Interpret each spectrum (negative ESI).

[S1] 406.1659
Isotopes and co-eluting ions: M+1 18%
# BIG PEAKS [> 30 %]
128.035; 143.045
Ion formula probably C16H28N3O7S-. A better scan would help confirm this. It comes off at 214 s. CE 30.

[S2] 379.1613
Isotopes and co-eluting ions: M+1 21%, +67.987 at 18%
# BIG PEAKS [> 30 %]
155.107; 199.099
Ion formula probably C16H27O10-. A better scan would help confirm this. It comes off at 218 s. CE 30.

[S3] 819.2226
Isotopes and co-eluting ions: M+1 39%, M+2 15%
# BIG PEAKS [> 30 %]
477.105 [C22H21O12-]
# MID-SIZE PEAKS [5–30 %]
165.018 [C8H5O4-]; 179.057; 221.069; 263.076; 327.072 [C14H15O9-]
# SMALL PEAKS [≤ 5 %]
315.051 [C16H11O7-]
Ion formula probably C34H43O23-. Confidence 0.77. It comes off at 216 s. CE 30.

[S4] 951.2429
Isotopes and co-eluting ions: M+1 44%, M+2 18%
# BIG PEAKS [> 30 %]
789.193; 951.243 [C42H47O25- (precursor)]
# MID-SIZE PEAKS [5–30 %]
285.040 [C15H9O6-]; 447.097 [C14H23O16-]; 679.153 [C30H31O18-]; 771.182 [C29H39O24-]; 841.203 [C36H41O23-]
# SMALL PEAKS [≤ 5 %]
358.140; 485.135; 653.180 [C22H37O22-]; 663.165; 870.216
Ion formula probably C42H47O25-. Confidence 0.62. It comes off at 220 s. CE 30.

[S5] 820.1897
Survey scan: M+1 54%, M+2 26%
# BIG PEAKS [> 30 %]
547.093
# MID-SIZE PEAKS [5–30 %]
173.045 [C7H9O5-]; 179.034 [C9H7O4-]; 191.056 [C7H11O6-]; 192.997 [C9H5O3S-]; 353.090 [C13H21O9S-]; 820.190 [C35H38N3O18S- (precursor)]
# SMALL PEAKS [≤ 5 %]
351.071; 385.062; 478.105; 658.158
Ion formula probably C35H38N3O18S-. Confidence 0.61. It comes off at 221 s. CE 30.

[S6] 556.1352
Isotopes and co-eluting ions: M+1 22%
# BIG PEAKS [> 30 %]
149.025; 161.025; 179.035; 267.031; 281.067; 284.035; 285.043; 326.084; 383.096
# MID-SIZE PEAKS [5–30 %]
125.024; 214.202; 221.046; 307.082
Likely multiply charged ion. Another ion of the same compound would help confirm this. Confidence 0.90. It comes off at 218 s. CE 30.

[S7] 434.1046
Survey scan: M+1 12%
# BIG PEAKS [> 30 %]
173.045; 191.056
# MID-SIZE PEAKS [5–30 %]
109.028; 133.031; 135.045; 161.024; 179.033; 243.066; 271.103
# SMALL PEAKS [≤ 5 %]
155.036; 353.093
Likely multiply charged ion. Another ion of the same compound would help confirm this. Confidence 0.90. It comes off at 216 s. CE 30.

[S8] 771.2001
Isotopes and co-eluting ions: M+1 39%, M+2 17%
# BIG PEAKS [> 30 %]
771.201 [C33H39O21- (precursor)]
# MID-SIZE PEAKS [5–30 %]
300.027 [C15H8O7-•]; 301.036 [C15H9O7-]
# SMALL PEAKS [≤ 5 %]
343.048; 609.144 [C27H29O16-]; 714.812
Ion C33H39O21-, likely [M-H]- of C33H40O21; structure open. Class: Flavonoids. Confidence 0.98. It comes off at 219 s. CE 30.
Structure candidates for C33H40O21 [M-H]-, most likely first: Peruvianoside III, CC1OC(OCC2OC(Oc3c(-c4ccc(O)c(O)c4)oc4cc(O)cc(O)c4c3=O)C(OC3OC(CO)C(O)C(O)C3O)C(O)C2O)C(O)C(O)C1O (0.21); other (0.79)

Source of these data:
Source: Ipomoea batatas
Instrument: Shimadzu LCMS-9030
Strain: Bellevue
Method: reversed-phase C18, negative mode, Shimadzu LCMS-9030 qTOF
Material: leaves
Extract: 80% methanol
Sample: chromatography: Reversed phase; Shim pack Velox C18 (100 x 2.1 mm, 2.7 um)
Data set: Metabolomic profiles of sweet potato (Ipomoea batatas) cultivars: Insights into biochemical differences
